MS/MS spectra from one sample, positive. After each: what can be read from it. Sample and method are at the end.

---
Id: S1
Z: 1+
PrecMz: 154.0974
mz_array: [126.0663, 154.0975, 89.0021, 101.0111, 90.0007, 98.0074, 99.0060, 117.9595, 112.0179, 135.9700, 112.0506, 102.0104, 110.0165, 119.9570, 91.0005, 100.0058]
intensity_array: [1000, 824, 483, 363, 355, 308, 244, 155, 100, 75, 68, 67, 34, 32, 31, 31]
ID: C7H12N3O+; most likely C7H11N3O as [M+H]+. No structure assigned. Much of the strong signal is not assigned to this ion. Eluted at 420 s.

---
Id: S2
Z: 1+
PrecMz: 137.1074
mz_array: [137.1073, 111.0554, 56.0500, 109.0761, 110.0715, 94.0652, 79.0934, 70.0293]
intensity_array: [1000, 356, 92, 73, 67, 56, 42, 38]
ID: Composition C8H13N2+; not identified further. Eluted at 420 s.

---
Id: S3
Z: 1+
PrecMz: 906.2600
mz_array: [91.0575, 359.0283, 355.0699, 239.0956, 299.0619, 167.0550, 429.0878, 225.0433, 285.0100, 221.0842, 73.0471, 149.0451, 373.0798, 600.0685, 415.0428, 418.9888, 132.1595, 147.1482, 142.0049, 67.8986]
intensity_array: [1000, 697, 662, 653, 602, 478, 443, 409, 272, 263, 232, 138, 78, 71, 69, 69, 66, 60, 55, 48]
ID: Likely siloxane background ion. Eluted at 420 s.

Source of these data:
Source given for the study: environmental samples
MS platform: Q Exactive
Study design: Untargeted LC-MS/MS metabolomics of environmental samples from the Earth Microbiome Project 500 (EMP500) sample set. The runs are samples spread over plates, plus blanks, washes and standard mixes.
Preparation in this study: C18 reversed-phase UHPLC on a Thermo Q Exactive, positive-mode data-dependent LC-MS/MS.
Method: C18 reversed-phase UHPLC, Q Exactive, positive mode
Data set: EMP 500 Metabolomics
